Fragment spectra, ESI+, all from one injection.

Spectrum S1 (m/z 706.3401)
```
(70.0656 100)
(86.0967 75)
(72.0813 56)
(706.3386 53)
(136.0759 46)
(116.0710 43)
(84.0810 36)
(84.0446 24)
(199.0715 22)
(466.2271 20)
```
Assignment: By mass alone: 116.0710 C5H10NO2+, 86.0967 C5H12N+, 84.0810 C5H10N+, 84.0446 C4H6NO+, 72.0813 C4H10N+, 70.0656 C4H8N+. Often a marker: 86.0967 (leucine or isoleucine immonium), 84.0810 (lysine or pipecolate immonium), 84.0446 (glutamate or glutamine fragment); isomers are possible. It comes off at 1.9 min.

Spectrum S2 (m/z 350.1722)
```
(70.0656 100) [C4H8N+]
(173.1288 91) [C8H17N2O2+]
(86.0967 83) [C5H12N+]
(157.0975 43) [C7H13N2O2+]
(263.1393 30) [C14H19N2O3+ loss of H9NO2S]
(84.0811 29) [C5H10N+]
(72.0812 24) [C4H10N+]
(185.0924 23) [C8H13N2O3+]
(116.0708 23) [C5H10NO2+]
(201.1237 22) [C9H17N2O3+]
```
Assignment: C14H28N3O5S+; most likely C14H27N3O5S as [M+H]+. No structure assigned. It comes off at 1.9 min.
Chance of each structure for C14H27N3O5S [M+H]+: Ser-Ile-Met, CCC(C)C(NC(=O)C(N)CO)C(=O)NC(CCSC)C(=O)O (0.30); Ser-Leu-Met, CSCCC(NC(=O)C(CC(C)C)NC(=O)C(N)CO)C(=O)O (0.16); something else (0.54)

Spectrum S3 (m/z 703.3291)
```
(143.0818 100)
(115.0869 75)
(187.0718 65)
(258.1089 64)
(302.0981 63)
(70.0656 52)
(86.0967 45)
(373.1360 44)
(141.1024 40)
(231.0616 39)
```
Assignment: By mass alone: 115.0869 C5H11N2O+, 86.0967 C5H12N+, 70.0656 C4H8N+. Often a marker: 86.0967 (leucine or isoleucine immonium), 70.0656 (proline immonium); isomers are possible. It comes off at 1.9 min.

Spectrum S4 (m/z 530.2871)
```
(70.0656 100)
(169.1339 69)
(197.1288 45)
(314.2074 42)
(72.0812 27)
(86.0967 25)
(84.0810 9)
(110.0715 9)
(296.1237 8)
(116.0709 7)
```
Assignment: By mass alone: 116.0709 C5H10NO2+, 86.0967 C5H12N+, 84.0810 C5H10N+, 72.0812 C4H10N+, 70.0656 C4H8N+. Often a marker: 86.0967 (leucine or isoleucine immonium), 70.0656 (proline immonium); isomers are possible. It comes off at 1.9 min.

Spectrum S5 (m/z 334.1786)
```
(86.0967 100) [C5H12N+]
(157.1339 77) [C8H17N2O+]
(70.0656 40) [C4H8N+]
(150.0585 25) [C5H12NO2S+]
(185.1287 23) [C9H17N2O2+]
(120.0809 14)
(116.0708 13) [C5H10NO2+]
(84.0810 12) [C5H10N+]
(187.1079 10) [C8H15N2O3+]
(72.0812 10) [C4H10N+]
```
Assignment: Tentatively Ala-Leu-Met, CSCCC(NC(=O)C(CC(C)C)NC(=O)C(C)N)C(=O)O or a related isomer (C14H27N3O4S, [M+H]+). It comes off at 1.9 min.
Chance of each structure for C14H27N3O4S [M+H]+: Ala-Leu-Met, CSCCC(NC(=O)C(CC(C)C)NC(=O)C(C)N)C(=O)O (0.20); Ala-Ile-Met, CCC(C)C(NC(=O)C(C)N)C(=O)NC(CCSC)C(=O)O (0.12); something else (0.68)

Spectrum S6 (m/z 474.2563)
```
(86.0967 100) [C5H12N+]
(70.0656 45) [C4H8N+]
(72.0812 38) [C4H10N+]
(244.0928 16) [C9H14N3O5+]
(102.0551 16) [C4H8NO2+]
(84.0446 14) [C4H6NO+]
(215.1395 13) [C10H19N2O3+]
(187.1442 13) [C9H19N2O2+]
(116.0708 13) [C5H10NO2+]
(84.0811 12) [C5H10N+]
```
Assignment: C20H36N5O8+; most likely C20H35N5O8 as [M+H]+. No structure assigned. This scan alone may not settle the call. It comes off at 1.9 min.

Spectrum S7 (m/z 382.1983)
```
(173.1288 100) [C8H17N2O2+]
(86.0966 54) [C5H12N+]
(84.0810 33) [C5H10N+]
(70.0655 23) [C4H8N+]
(201.1235 22) [C9H17N2O3+]
(110.0715 18) [C5H8N3+]
(182.0814 16) [C9H12NO3+]
(72.0812 16) [C4H10N+]
(136.0759 15) [C8H10NO+]
(116.0708 13) [C5H10NO2+]
```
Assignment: C18H28N3O6+; most likely C18H27N3O6 as [M+H]+. No structure assigned. Class: Polypeptides. It comes off at 1.9 min.
Chance of each structure for C18H27N3O6 [M+H]+: Ser-Leu-Tyr, CC(C)CC(NC(=O)C(N)CO)C(=O)NC(Cc1ccc(O)cc1)C(=O)O (0.30); Ser-Ile-Tyr, CCC(C)C(NC(=O)C(N)CO)C(=O)NC(Cc1ccc(O)cc1)C(=O)O (0.12); something else (0.58)

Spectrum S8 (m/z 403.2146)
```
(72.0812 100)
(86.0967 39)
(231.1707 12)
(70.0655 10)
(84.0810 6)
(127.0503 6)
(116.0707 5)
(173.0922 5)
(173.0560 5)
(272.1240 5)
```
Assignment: By mass alone: 127.0503 C5H7N2O2+, 116.0707 C5H10NO2+, 86.0967 C5H12N+, 84.0810 C5H10N+, 72.0812 C4H10N+, 70.0655 C4H8N+. Often a marker: 86.0967 (leucine or isoleucine immonium); isomers are possible. It comes off at 1.9 min.

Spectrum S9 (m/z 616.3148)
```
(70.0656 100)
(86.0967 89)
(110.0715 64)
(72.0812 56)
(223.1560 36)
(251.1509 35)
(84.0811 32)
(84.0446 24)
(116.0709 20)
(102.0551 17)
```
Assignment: By mass alone: 116.0709 C5H10NO2+, 102.0551 C4H8NO2+, 86.0967 C5H12N+, 84.0811 C5H10N+, 84.0446 C4H6NO+, 72.0812 C4H10N+, 70.0656 C4H8N+. Often a marker: 86.0967 (leucine or isoleucine immonium), 84.0811 (lysine or pipecolate immonium), 84.0446 (glutamate or glutamine fragment); isomers are possible. It comes off at 1.9 min.

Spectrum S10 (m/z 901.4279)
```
(70.0656 100) [C4H8N+]
(169.1339 82) [C9H17N2O+]
(197.1290 75) [C10H17N2O2+]
(72.0811 63) [C4H10N+]
(213.1235 37) [C10H17N2O3+]
(385.2482 31)
(86.0968 30) [C5H12N+]
(216.0984 21)
(74.0603 17) [C3H8NO+]
(189.1239 10) [C8H17N2O3+]
```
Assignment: Best ion formula, uncertain: C37H61N10O16+. It comes off at 1.9 min.

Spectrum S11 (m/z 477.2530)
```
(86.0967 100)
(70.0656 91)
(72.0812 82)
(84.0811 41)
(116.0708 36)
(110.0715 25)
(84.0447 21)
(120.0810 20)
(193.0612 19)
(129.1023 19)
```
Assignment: By mass alone: 116.0708 C5H10NO2+, 86.0967 C5H12N+, 84.0811 C5H10N+, 84.0447 C4H6NO+, 72.0812 C4H10N+, 70.0656 C4H8N+. Often a marker: 86.0967 (leucine or isoleucine immonium), 84.0811 (lysine or pipecolate immonium), 84.0447 (glutamate or glutamine fragment); isomers are possible. It comes off at 1.9 min.

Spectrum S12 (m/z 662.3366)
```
(86.0967 100) [C5H12N+]
(173.1288 93) [C8H17N2O2+]
(201.1236 53) [C9H17N2O3+]
(133.0610 40) [C4H9N2O3+]
(217.0824 24)
(234.1089 21)
(229.1187 15)
(331.1254 13)
(72.0812 12) [C4H10N+]
(129.1024 12) [C6H13N2O+]
```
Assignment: C27H48N7O12+; most likely C27H47N7O12 as [M+H]+. No structure assigned. It comes off at 1.9 min.

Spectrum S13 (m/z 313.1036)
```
(313.1042 100) [C14H13N6O3+ (precursor)]
(176.0571 90) [C7H6N5O+ (*Cc1cnc2nc(N)nc(O)c2n1)]
(86.0967 48)
(188.0709 40) [C11H10NO2+]
(295.0936 36) [C14H11N6O2+ loss of H2O]
(120.0446 33) [C7H6NO+]
(126.0552 25) [C6H8NO2+]
(70.0656 25) [C4H8N+]
(146.0603 25) [C9H8NO+]
(84.0811 20)
```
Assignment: Likely Pteroic acid, Nc1nc(O)c2nc(CNc3ccc(C(=O)O)cc3)cnc2n1 (C14H12N6O3, [M+H]+). It comes off at 2.0 min.
Chance of each structure for C14H12N6O3 [M+H]+: Pteroic acid, Nc1nc(O)c2nc(CNc3ccc(C(=O)O)cc3)cnc2n1 (0.85); something else (0.15)

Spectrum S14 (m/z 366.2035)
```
(86.0967 100) [C5H12N+]
(157.1339 71) [C8H17N2O+]
(70.0656 42) [C4H8N+]
(185.1288 23) [C9H17N2O2+]
(182.0815 18) [C9H12NO3+]
(136.0760 16) [C8H10NO+]
(84.0811 16) [C5H10N+]
(72.0812 16) [C4H10N+]
(110.0715 12) [C5H8N3+]
(165.0550 9) [C9H9O3+]
```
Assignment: Tentatively Ala-Ile-Tyr, CCC(C)C(NC(=O)C(C)N)C(=O)NC(Cc1ccc(O)cc1)C(=O)O or a related isomer (C18H27N3O5, [M+H]+). Class: Polypeptides. It comes off at 2.0 min.
Chance of each structure for C18H27N3O5 [M+H]+: Ile-Ala-Tyr, CCC(C)C(N)C(=O)NC(C)C(=O)NC(Cc1ccc(O)cc1)C(=O)O (0.17); Ala-Ile-Tyr, CCC(C)C(NC(=O)C(C)N)C(=O)NC(Cc1ccc(O)cc1)C(=O)O (0.10); Leu-Ala-Tyr, CC(C)CC(N)C(=O)NC(C)C(=O)NC(Cc1ccc(O)cc1)C(=O)O (0.06); something else (0.67)

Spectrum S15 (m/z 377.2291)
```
(323.1967 100) [C17H27N2O4+ loss of 3 H2O]
(86.0966 67) [C5H12N+]
(200.1283 55) [C10H18NO3+]
(164.1073 44) [C10H14NO+]
(324.1999 21)
(201.1224 18) [C9H17N2O3+]
(166.1228 17) [C10H16NO+]
(70.0655 16) [C4H8N+]
(96.0445 14) [C5H6NO+]
(359.2183 11) [C17H31N2O6+ loss of H2O]
```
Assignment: C17H33N2O7+; most likely C17H32N2O7 as [M+H]+. No structure assigned. It comes off at 2.0 min.

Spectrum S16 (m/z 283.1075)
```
(188.0708 100) [C11H10NO2+ loss of C5H5NO]
(146.0603 55) [C9H8NO+]
(189.0742 13)
(96.0445 10) [C5H6NO+]
(144.0810 8) [C10H10N+]
(147.0637 5)
(118.0653 5) [C8H8N+]
(283.1078 4) [C16H15N2O3+ (precursor)]
(170.0603 3)
```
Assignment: The ion is C16H15N2O3+. This scan alone may not settle the call. It comes off at 2.0 min.
Chance of each structure for C16H15N2O3 [M]+: O=C(O)C(Cc1c[nH]c2ccccc12)[n+]1cccc(O)c1 (in silico) (0.18); something else (0.82)

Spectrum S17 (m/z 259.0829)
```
(259.0828 100) [C12H11N4O3+ (precursor)]
(232.0721 11) [C11H10N3O3+ loss of HCN]
(188.0821 10) [C10H10N3O+ loss of C2HNO2]
(84.0810 3)
(86.0967 3)
(170.0717 2) [C10H8N3+ loss of C2H3NO3]
(216.0776 2) [C11H10N3O2+ loss of HNCO]
(214.0613 2) [C11H8N3O2+ loss of CH3NO]
(70.0655 1)
(233.0751 1)
```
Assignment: C12H11N4O3+; most likely C12H10N4O3 as [M+H]+. No structure assigned. It comes off at 2.0 min.
Chance of each structure for C12H10N4O3 [M+H]+: 11-hydroxylumichrome, Cc1cc2nc3[nH]c(=O)[nH]c(=O)c3nc2cc1CO (0.17); 8-methoxy-7-methyl-1H-benzo[g]pteridine-2,4-dione, COc1cc2nc3[nH]c(=O)[nH]c(=O)c3nc2cc1C (0.04); 8-(hydroxymethyl)-7-methyl-1H-benzo[g]pteridine-2,4-dione, Cc1cc2nc3c(=O)[nH]c(=O)nc-3[nH]c2cc1CO (in silico) (0.03); something else (0.76)

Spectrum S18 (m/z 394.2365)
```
(86.0967 100) [C5H12N+]
(185.1651 62) [C10H21N2O+]
(72.0812 46) [C4H10N+]
(213.1601 23) [C11H21N2O2+]
(70.0656 20) [C4H8N+]
(120.0810 16)
(84.0810 9) [C5H10N+]
(116.0708 8) [C5H10NO2+]
(186.1686 7)
(182.0816 7) [C9H12NO3+]
```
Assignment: C20H32N3O5+; most likely C20H31N3O5 as [M+H]+. No structure assigned. It comes off at 2.0 min.
Chance of each structure for C20H31N3O5 [M+H]+: Ile-Val-Tyr, CCC(C)C(N)C(=O)NC(C(=O)NC(Cc1ccc(O)cc1)C(=O)O)C(C)C (0.06); Val-Ile-Tyr, CCC(C)C(NC(=O)C(N)C(C)C)C(=O)NC(Cc1ccc(O)cc1)C(=O)O (0.05); something else (0.89)

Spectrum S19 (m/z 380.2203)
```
(120.0810 100)
(86.0967 98) [C5H12N+]
(70.0656 54) [C4H8N+]
(233.1657 35) [C14H21N2O+]
(72.0812 35) [C4H10N+]
(234.1241 30) [C12H16N3O2+]
(136.0759 27) [C8H10NO+]
(84.0810 27) [C5H10N+]
(116.0709 15) [C5H10NO2+]
(235.1448 15) [C13H19N2O2+]
```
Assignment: Tentatively Leu-Phe-Thr, CC(C)CC(N)C(=O)NC(Cc1ccccc1)C(=O)NC(C(=O)O)C(C)O or a related isomer (C19H29N3O5, [M+H]+). It comes off at 2.0 min.
Chance of each structure for C19H29N3O5 [M+H]+: Ile-Phe-Thr, CCC(C)C(N)C(=O)NC(Cc1ccccc1)C(=O)NC(C(=O)O)C(C)O (0.11); Leu-Phe-Thr, CC(C)CC(N)C(=O)NC(Cc1ccccc1)C(=O)NC(C(=O)O)C(C)O (0.10); something else (0.79)

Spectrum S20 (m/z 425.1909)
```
(389.1714 100) [C20H25N2O6+ loss of 2 H2O]
(341.1502 94) [C19H21N2O4+ loss of CH8O4]
(116.0708 81) [C5H10NO2+]
(86.0967 78) [C5H12N+]
(70.0656 73) [C4H8N+]
(213.1237 58) [C10H17N2O3+]
(264.1224 48) [C14H18NO4+]
(136.0759 47) [C8H10NO+]
(120.0809 44)
(72.0812 39) [C4H10N+]
```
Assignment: C20H29N2O8+; most likely C20H28N2O8 as [M+H]+. No structure assigned. It comes off at 2.0 min.
Chance of each structure for C20H28N2O8 [M+H]+: O=C(CNC(Cc1ccccc1)C(=O)N1CCCC1C(=O)O)C(O)C(O)C(O)CO (in silico) (0.12); O=C(O)C1CCCN1C(=O)C(Cc1ccccc1)NCC1(O)OC(CO)C(O)C1O (in silico) (0.04); something else (0.84)

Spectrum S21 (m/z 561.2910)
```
(86.0967 100) [C5H12N+]
(72.0812 50) [C4H10N+]
(70.0656 36) [C4H8N+]
(84.0811 18) [C5H10N+]
(201.1237 17) [C9H17N2O3+]
(84.0447 16) [C4H6NO+]
(116.0708 15) [C5H10NO2+]
(101.0713 14) [C4H9N2O+]
(187.1080 14) [C8H15N2O3+]
(74.0605 13) [C3H8NO+]
```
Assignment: Best ion formula, uncertain: C23H41N6O10+. This scan alone may not settle the call. It comes off at 2.0 min.

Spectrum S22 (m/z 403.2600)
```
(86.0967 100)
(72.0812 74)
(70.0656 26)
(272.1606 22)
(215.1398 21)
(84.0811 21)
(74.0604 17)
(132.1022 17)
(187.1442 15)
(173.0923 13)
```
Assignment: Ranked ion formulas (unconfirmed): C23H35N2O4+, score 0.59; C20H39N2O4S+, score 0.23. If right, neutral C23H34N2O4, [M+H]+. Under C23H35N2O4+: peaks explained: 215.1398 C10H19N2O3+, 187.1442 C9H19N2O2+, 173.0923 C7H13N2O3+, 132.1022 C6H14NO2+, 86.0967 C5H12N+, 84.0811 C5H10N+, 74.0604 C3H8NO+, 72.0812 C4H10N+, 70.0656 C4H8N+. It comes off at 2.0 min.

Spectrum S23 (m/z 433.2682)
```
(86.0967 100) [C5H12N+]
(215.1396 46) [C10H19N2O3+]
(74.0604 42) [C3H8NO+]
(233.1500 37) [C10H21N2O4+]
(72.0812 28) [C4H10N+]
(284.1604 26) [C13H22N3O4+]
(132.1021 22) [C6H14NO2+]
(70.0656 20) [C4H8N+]
(173.1287 13) [C8H17N2O2+]
(189.0873 13) [C7H13N2O4+]
```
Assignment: C19H37N4O7+; most likely C19H36N4O7 as [M+H]+. No structure assigned. It comes off at 2.0 min.

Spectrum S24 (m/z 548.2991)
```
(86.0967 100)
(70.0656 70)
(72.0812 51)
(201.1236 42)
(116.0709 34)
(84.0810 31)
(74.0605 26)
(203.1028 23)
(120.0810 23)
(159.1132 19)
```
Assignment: By mass alone: 116.0709 C5H10NO2+, 86.0967 C5H12N+, 84.0810 C5H10N+, 74.0605 C3H8NO+, 72.0812 C4H10N+, 70.0656 C4H8N+. Often a marker: 86.0967 (leucine or isoleucine immonium), 84.0810 (lysine or pipecolate immonium), 70.0656 (proline immonium); isomers are possible. It comes off at 2.0 min.

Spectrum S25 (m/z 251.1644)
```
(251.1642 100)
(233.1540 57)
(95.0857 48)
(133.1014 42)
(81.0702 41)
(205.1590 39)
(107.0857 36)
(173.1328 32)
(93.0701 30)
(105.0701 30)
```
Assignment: Losses from the precursor: H2O to 233.1540, CH2O2 to 205.1590. By mass alone: 173.1328 C13H17+, 133.1014 C10H13+, 107.0857 C8H11+, 105.0701 C8H9+, 95.0857 C7H11+, 93.0701 C7H9+, 81.0702 C6H9+. It comes off at 2.0 min.

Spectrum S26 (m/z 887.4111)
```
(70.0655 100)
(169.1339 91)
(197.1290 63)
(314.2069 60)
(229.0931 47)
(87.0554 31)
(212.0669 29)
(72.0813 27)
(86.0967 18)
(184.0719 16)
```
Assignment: By mass alone: 87.0554 C3H7N2O+, 86.0967 C5H12N+, 72.0813 C4H10N+, 70.0655 C4H8N+. Often a marker: 70.0655 (proline immonium); isomers are possible. It comes off at 2.0 min.

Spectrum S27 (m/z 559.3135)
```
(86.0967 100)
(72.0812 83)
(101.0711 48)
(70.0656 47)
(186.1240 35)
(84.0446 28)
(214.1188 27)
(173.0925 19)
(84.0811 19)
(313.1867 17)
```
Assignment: By mass alone: 101.0711 C4H9N2O+, 86.0967 C5H12N+, 84.0811 C5H10N+, 84.0446 C4H6NO+, 72.0812 C4H10N+, 70.0656 C4H8N+. Often a marker: 86.0967 (leucine or isoleucine immonium), 84.0811 (lysine or pipecolate immonium), 84.0446 (glutamate or glutamine fragment); isomers are possible. It comes off at 2.0 min.

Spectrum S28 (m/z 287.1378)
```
(269.1284 100) [C16H17N2O2+ loss of H2O]
(287.1388 62) [C16H19N2O3+ (precursor)]
(86.0967 37) [C5H12N+]
(270.1324 18)
(70.0655 17) [C4H8N+]
(84.0810 16) [C5H10N+]
(72.0811 15) [C4H10N+]
(146.1177 14)
(251.1181 10) [C16H15N2O+ loss of 2 H2O]
(209.1073 9) [C14H13N2+ loss of C2H6O3]
```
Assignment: Best ion formula, uncertain: C16H19N2O3+. This scan alone may not settle the call. It comes off at 2.0 min.

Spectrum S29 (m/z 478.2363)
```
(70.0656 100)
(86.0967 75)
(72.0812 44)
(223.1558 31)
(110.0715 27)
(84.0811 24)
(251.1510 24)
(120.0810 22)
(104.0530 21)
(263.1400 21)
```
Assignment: By mass alone: 86.0967 C5H12N+, 84.0811 C5H10N+, 72.0812 C4H10N+, 70.0656 C4H8N+. Often a marker: 86.0967 (leucine or isoleucine immonium), 84.0811 (lysine or pipecolate immonium), 70.0656 (proline immonium); isomers are possible. It comes off at 2.0 min.

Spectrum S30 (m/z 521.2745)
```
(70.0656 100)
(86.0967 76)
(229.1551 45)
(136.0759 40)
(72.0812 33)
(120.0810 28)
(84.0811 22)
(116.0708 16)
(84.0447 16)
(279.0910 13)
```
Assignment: By mass alone: 116.0708 C5H10NO2+, 86.0967 C5H12N+, 84.0811 C5H10N+, 84.0447 C4H6NO+, 72.0812 C4H10N+, 70.0656 C4H8N+. Often a marker: 86.0967 (leucine or isoleucine immonium), 84.0811 (lysine or pipecolate immonium), 84.0447 (glutamate or glutamine fragment); isomers are possible. It comes off at 2.1 min.

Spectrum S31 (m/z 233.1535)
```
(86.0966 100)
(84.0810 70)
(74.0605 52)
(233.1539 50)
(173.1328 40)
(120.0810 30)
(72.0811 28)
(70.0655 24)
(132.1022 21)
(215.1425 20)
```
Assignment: Losses from the precursor: H2O to 215.1425, C2H4O2 to 173.1328. By mass alone: 173.1328 C13H17+, 86.0966 C5H12N+, 84.0810 C5H10N+, 72.0811 C4H10N+, 70.0655 C4H8N+. Often a marker: 86.0966 (leucine or isoleucine immonium), 84.0810 (lysine or pipecolate immonium), 70.0655 (proline immonium); isomers are possible. It comes off at 2.1 min.

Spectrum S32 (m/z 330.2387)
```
(86.0966 100) [C5H12N+]
(185.1651 75) [C10H21N2O+]
(72.0812 56) [C4H10N+]
(213.1600 34) [C11H21N2O2+]
(186.1686 8)
(231.1706 7) [C11H23N2O3+ loss of C5H9NO]
(217.1551 6) [C10H21N2O3+]
(70.0655 6) [C4H8N+]
(87.0998 5)
(214.1634 5)
```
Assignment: C16H32N3O4+; most likely C16H31N3O4 as [M+H]+. No structure assigned. Class: Polypeptides. It comes off at 2.1 min.
Chance of each structure for C16H31N3O4 [M+H]+: Leu-Val-Val, CC(C)CC(N)C(=O)NC(C(=O)NC(C(=O)O)C(C)C)C(C)C (0.11); Ile-Val-Val, CCC(C)C(N)C(=O)NC(C(=O)NC(C(=O)O)C(C)C)C(C)C (0.05); Val-Ile-Val, CCC(C)C(NC(=O)C(N)C(C)C)C(=O)NC(C(=O)O)C(C)C (0.05); Val-Leu-Val, CC(C)CC(NC(=O)C(N)C(C)C)C(=O)NC(C(=O)O)C(C)C (0.03); something else (0.76)

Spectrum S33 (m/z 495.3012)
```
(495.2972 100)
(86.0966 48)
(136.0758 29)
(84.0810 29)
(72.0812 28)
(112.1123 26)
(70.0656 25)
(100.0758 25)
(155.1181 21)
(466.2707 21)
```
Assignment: By mass alone: 112.1123 C7H14N+, 86.0966 C5H12N+, 84.0810 C5H10N+, 72.0812 C4H10N+, 70.0656 C4H8N+. Often a marker: 86.0966 (leucine or isoleucine immonium), 84.0810 (lysine or pipecolate immonium), 70.0656 (proline immonium); isomers are possible. It comes off at 2.1 min.

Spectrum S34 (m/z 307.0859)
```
(307.0858 100) [C13H15N4O3S+ (precursor)]
(204.0441 37) [C6H10N3O3S+]
(124.0872 29) [C6H10N3+]
(184.0065 23) [C7H6NO3S+]
(86.0967 14)
(241.1087 11) [C13H13N4O+ loss of H2O2S]
(70.0656 10) [C4H8N+]
(123.0793 10) [C6H9N3+•]
(136.0395 9) [C7H6NO2+]
(148.0508 9) [C7H6N3O+]
```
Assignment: Tentatively Cc1cc(C)nc(NS(=O)(=O)c2ccc(NC=O)cc2)n1 or a related isomer (C13H14N4O3S, [M+H]+). It comes off at 2.1 min.
Chance of each structure for C13H14N4O3S [M+H]+: Cc1cc(C)nc(NS(=O)(=O)c2ccc(NC=O)cc2)n1 (0.41); formylsulfamethin, Cc1cc(NS(=O)(=O)c2ccc(NC=O)cc2)nc(C)n1 (0.08); C=Nc1ccc(S(=O)(=O)Nc2nc(C)cc(C)n2)cc1O (in silico) (0.03); something else (0.48)

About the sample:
Source: Mus musculus
Acquired on: QExactive
Strain: DBA/2J
Time: 2 weeks
Material: feces
Dataset: Mouse Paroxetine administration
